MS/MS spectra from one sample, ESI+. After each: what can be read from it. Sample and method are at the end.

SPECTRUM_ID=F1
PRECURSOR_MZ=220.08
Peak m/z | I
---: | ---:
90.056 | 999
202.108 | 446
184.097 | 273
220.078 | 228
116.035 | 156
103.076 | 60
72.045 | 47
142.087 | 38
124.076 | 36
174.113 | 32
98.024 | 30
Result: Small ions: 90.056 C3H8NO2+. Retention time: 7.5 min.

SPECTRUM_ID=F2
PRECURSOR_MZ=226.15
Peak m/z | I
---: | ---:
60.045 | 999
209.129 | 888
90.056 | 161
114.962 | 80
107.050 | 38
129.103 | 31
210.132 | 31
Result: Not annotated. Retention time: 9.0 min.

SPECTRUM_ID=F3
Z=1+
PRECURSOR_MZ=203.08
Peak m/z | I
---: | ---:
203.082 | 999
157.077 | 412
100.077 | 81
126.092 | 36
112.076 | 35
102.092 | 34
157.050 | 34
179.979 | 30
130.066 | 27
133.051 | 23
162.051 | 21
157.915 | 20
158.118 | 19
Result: Small ions: 126.092 C7H12NO+, 112.076 C6H10NO+, 100.077 C5H10NO+. Retention time: 9.3 min.

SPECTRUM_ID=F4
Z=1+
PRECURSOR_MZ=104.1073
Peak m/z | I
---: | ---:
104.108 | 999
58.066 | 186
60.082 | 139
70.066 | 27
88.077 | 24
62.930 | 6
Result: Small ions: 88.077 C4H10NO+. Retention time: 10.1 min.

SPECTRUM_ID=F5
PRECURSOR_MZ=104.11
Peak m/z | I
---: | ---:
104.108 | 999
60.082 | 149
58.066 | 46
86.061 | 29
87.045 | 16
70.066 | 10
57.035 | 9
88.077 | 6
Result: Small ions: 58.066 C3H8N+. Retention time: 10.4 min.

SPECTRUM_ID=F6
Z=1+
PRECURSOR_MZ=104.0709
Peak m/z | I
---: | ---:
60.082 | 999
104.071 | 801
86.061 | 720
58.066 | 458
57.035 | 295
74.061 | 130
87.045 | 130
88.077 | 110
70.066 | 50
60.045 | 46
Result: Small ions: 88.077 C4H10NO+, 87.045 C4H7O2+, 86.061 C4H8NO+, 74.061 C3H8NO+, 70.066 C4H8N+. Retention time: 10.5 min.

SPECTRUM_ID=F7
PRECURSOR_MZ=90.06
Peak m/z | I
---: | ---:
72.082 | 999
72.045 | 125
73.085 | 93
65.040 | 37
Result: No confident match or formula. Retention time: 11.4 min.

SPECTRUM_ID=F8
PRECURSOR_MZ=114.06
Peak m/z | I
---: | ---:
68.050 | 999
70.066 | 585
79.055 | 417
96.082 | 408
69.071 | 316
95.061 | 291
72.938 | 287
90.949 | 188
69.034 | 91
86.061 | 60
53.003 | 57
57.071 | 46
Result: Not annotated. Retention time: 12.3 min.

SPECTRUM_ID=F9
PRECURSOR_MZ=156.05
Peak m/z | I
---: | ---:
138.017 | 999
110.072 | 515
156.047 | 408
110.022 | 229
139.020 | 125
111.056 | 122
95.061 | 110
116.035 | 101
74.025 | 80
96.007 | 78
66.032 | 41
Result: Unassigned. Retention time: 12.6 min.

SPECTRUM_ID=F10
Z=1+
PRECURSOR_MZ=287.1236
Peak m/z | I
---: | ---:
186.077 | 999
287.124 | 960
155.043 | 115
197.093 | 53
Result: Unknown. Retention time: 12.6 min.

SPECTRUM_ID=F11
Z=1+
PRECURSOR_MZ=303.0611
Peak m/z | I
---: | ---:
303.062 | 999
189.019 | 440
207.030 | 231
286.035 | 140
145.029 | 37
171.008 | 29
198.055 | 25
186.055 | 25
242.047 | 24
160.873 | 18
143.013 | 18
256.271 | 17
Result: Likely metal adduct ion. Retention time: 12.7 min.

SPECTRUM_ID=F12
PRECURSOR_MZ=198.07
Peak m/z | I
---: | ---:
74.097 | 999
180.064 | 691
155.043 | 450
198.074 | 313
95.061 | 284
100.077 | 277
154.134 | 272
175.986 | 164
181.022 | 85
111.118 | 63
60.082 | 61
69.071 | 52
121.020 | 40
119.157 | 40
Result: Small ions: 95.061 C5H7N2+, 69.071 C5H9+, 60.082 C3H10N+. Retention time: 12.7 min.

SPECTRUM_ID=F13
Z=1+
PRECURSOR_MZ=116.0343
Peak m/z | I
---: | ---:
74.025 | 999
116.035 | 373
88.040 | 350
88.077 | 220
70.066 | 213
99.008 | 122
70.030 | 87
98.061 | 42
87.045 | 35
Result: Small ions: 99.008 C4H3O3+, 88.040 C3H6NO2+, 74.025 C2H4NO2+, 70.030 C3H4NO+. Retention time: 12.8 min.

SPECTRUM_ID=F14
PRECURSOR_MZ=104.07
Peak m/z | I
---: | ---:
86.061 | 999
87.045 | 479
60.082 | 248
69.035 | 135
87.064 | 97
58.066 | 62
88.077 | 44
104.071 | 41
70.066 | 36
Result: Small ions: 87.045 C4H7O2+, 86.061 C4H8NO+, 58.066 C3H8N+. Retention time: 12.8 min.

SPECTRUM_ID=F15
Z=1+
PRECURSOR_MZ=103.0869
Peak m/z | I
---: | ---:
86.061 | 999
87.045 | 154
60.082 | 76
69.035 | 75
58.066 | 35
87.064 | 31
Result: Small ions: 86.061 C4H8NO+. Retention time: 12.8 min.

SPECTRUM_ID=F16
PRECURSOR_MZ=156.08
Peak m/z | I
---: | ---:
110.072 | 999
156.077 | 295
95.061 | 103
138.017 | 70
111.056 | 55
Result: Unknown. Retention time: 13.0 min.

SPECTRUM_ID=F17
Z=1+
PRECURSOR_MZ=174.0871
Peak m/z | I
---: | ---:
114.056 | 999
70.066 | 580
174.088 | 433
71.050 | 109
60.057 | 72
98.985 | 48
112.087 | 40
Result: Small ions: 114.056 C5H8NO2+, 71.050 C4H7O+, 70.066 C4H8N+. Retention time: 13.3 min.

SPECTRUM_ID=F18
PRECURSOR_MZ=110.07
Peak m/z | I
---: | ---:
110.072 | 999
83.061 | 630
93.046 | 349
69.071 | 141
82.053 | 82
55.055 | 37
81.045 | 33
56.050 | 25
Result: Small ions: 81.045 C4H5N2+. Retention time: 13.5 min.

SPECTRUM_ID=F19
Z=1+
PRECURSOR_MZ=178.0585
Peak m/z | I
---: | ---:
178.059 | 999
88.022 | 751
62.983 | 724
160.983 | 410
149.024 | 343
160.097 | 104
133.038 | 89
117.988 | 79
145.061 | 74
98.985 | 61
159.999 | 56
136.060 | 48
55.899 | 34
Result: Small ions: 145.061 C5H9N2O3+. Retention time: 14.0 min.

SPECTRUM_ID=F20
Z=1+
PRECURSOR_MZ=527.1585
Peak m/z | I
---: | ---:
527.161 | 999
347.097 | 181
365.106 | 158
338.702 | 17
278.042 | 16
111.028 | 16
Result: Unknown. Retention time: 14.5 min.

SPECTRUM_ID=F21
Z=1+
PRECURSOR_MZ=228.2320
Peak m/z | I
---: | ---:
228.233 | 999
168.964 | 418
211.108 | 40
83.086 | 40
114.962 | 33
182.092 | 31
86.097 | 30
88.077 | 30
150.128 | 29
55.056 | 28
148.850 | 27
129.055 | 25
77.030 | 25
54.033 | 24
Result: Small ions: 86.097 C5H12N+, 83.086 C6H11+. Retention time: 14.8 min.

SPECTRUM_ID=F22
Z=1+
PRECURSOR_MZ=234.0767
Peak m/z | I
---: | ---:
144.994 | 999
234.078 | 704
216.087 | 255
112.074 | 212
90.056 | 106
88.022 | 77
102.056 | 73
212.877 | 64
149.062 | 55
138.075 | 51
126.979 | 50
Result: Small ions: 102.056 C4H8NO2+. Retention time: 15.2 min.

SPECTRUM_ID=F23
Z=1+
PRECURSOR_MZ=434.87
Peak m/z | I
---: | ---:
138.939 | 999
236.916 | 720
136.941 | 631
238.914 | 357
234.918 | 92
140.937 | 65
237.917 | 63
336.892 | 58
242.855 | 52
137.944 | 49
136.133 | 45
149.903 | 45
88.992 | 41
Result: Likely inorganic or metal-containing ion. Retention time: 16.0 min.

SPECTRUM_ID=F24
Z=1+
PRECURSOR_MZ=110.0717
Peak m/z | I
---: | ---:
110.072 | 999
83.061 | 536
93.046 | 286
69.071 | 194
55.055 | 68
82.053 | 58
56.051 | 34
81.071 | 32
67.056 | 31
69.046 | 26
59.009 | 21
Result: Small ions: 83.061 C4H7N2+, 81.071 C6H9+, 69.071 C5H9+. Retention time: 16.7 min.

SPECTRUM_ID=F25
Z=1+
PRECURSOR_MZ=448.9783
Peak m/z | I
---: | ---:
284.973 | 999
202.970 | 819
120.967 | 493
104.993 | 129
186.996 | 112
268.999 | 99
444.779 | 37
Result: Likely inorganic or metal-containing ion. Retention time: 17.3 min.

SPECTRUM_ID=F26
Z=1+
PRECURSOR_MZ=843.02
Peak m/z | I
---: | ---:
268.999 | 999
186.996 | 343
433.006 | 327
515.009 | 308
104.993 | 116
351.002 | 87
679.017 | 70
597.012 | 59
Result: Probably not a sample metabolite as such: salt cluster ion, C20H30O20Na11+. Retention time: 17.3 min.

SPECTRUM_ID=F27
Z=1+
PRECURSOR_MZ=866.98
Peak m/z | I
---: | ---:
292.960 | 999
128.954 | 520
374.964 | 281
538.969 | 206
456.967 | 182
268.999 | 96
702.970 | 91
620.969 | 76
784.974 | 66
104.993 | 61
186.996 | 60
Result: Probably not a sample metabolite as such: salt cluster ion, C16H26N2O23Na11+. Retention time: 17.3 min.

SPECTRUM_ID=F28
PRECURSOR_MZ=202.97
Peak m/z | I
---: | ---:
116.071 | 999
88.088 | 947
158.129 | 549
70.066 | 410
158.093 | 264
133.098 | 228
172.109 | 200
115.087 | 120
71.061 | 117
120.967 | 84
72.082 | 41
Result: No confident match or formula. Retention time: 17.3 min.

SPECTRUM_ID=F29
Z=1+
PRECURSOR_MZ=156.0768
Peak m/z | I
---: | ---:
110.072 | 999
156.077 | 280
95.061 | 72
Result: Small ions: 95.061 C5H7N2+. Retention time: 17.6 min.

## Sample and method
Source: Geodermatophilaceae_bacterium
Mass spectrometer: Q Exactive
Preparation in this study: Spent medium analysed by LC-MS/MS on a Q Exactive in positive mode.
Material: spent medium
Strain: URHA0031
Treatment: bacterial isolate incubation in plant exudates
Method: Q Exactive, positive mode, LC-MS/MS
Dataset: Avena isolates exudates uptake
